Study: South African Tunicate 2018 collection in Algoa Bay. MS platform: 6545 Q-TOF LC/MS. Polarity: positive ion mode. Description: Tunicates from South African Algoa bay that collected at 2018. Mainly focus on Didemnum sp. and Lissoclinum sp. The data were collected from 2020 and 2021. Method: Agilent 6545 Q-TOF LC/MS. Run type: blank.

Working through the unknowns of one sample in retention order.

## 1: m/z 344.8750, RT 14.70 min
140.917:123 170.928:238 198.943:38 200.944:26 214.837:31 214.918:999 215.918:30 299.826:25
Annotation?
Reads as inorganic or metal-containing ion.

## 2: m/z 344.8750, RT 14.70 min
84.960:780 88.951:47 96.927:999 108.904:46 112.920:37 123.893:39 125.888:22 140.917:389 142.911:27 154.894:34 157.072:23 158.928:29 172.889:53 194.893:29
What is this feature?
Reads as inorganic or metal-containing ion.

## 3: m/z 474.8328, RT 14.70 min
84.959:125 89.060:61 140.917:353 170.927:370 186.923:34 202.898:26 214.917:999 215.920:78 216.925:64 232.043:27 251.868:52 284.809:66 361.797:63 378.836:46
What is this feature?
Reads as inorganic or metal-containing ion.

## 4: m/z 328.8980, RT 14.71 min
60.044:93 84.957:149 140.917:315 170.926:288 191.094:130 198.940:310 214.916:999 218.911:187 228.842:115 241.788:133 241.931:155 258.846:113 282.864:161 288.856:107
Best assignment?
Reads as inorganic or metal-containing ion.

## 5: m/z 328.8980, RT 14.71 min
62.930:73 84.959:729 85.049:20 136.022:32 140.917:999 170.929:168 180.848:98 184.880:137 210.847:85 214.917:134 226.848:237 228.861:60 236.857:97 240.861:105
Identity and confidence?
Reads as inorganic or metal-containing ion.

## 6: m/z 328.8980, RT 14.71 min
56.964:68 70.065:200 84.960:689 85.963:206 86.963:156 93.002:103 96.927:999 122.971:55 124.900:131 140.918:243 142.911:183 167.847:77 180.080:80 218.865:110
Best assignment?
Reads as inorganic or metal-containing ion.

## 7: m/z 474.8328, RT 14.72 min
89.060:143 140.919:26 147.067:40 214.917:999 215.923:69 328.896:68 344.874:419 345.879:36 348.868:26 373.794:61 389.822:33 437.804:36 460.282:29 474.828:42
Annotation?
Reads as inorganic or metal-containing ion.

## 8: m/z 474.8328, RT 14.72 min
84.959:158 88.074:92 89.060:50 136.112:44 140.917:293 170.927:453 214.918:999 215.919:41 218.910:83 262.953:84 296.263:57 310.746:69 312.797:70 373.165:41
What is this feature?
Reads as inorganic or metal-containing ion.

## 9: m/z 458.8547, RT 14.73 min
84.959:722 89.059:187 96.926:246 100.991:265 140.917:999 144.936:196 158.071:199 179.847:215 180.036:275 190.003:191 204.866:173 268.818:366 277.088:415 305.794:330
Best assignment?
Reads as inorganic or metal-containing ion.

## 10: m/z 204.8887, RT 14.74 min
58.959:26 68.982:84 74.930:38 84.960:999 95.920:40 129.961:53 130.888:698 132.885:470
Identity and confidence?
Reads as inorganic or metal-containing ion. A better scan would help confirm this.

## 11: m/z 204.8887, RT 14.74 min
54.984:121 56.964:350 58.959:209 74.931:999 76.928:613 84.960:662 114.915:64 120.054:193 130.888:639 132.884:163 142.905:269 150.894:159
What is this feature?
Reads as inorganic or metal-containing ion.

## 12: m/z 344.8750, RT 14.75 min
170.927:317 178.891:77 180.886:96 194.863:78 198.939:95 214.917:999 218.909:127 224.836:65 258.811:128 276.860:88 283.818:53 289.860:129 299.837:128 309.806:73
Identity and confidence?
Reads as inorganic or metal-containing ion.

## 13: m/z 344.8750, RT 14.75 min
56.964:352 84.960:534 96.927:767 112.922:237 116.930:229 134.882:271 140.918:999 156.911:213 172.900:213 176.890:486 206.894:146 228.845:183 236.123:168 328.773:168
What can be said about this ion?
Reads as inorganic or metal-containing ion.

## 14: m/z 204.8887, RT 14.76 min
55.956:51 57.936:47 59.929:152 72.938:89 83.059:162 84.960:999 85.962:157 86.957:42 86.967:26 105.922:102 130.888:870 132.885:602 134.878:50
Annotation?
Reads as inorganic or metal-containing ion. A better scan would help confirm this.

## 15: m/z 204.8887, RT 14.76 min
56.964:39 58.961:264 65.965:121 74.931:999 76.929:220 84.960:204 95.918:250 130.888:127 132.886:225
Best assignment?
Reads as inorganic or metal-containing ion.

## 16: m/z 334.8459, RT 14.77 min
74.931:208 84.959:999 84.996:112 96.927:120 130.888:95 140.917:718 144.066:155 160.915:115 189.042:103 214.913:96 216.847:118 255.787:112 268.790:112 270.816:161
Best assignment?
Reads as inorganic or metal-containing ion.

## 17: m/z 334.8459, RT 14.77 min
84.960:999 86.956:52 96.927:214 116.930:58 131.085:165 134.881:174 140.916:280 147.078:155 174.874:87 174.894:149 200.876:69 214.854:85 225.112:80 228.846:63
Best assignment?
Reads as inorganic or metal-containing ion.

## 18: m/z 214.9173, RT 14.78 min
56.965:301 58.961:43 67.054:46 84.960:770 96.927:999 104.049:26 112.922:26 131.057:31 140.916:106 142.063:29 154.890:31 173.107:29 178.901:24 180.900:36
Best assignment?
Reads as inorganic or metal-containing ion.

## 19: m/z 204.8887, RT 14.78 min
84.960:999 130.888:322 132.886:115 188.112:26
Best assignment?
Reads as inorganic or metal-containing ion. A better scan would help confirm this.

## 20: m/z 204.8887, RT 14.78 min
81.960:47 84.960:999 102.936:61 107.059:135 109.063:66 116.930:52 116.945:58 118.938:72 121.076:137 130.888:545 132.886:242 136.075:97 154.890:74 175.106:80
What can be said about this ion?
Reads as inorganic or metal-containing ion. A better scan would help confirm this.

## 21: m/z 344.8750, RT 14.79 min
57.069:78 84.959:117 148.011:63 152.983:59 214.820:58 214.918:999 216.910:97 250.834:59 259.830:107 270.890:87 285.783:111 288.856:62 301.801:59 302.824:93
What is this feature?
Reads as inorganic or metal-containing ion.

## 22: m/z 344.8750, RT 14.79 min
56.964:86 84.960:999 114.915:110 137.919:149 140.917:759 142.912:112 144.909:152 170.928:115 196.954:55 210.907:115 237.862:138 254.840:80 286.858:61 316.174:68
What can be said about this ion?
Reads as inorganic or metal-containing ion.

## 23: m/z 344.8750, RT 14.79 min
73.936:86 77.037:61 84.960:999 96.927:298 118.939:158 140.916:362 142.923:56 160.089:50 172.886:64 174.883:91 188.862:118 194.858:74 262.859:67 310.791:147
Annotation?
Reads as inorganic or metal-containing ion.

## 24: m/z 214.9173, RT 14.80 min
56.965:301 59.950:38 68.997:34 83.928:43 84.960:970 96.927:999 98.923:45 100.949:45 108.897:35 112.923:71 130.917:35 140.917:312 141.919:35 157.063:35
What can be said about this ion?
Reads as inorganic or metal-containing ion.

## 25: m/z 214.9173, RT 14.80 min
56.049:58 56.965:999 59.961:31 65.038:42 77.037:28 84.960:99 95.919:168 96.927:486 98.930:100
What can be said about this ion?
Reads as inorganic or metal-containing ion.

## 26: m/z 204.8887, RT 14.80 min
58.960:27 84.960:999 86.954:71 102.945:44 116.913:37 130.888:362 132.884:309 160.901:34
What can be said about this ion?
Reads as inorganic or metal-containing ion. A better scan would help confirm this.

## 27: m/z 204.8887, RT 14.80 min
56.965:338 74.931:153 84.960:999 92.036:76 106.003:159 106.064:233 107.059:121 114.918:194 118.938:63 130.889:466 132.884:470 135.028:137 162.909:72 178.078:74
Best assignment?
Reads as inorganic or metal-containing ion.

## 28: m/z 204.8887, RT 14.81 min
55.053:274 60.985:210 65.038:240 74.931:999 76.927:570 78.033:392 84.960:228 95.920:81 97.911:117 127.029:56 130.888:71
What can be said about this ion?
Reads as inorganic or metal-containing ion.

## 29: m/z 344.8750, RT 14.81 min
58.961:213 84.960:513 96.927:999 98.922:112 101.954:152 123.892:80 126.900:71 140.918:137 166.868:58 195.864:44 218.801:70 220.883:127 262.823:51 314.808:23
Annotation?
Reads as inorganic or metal-containing ion.
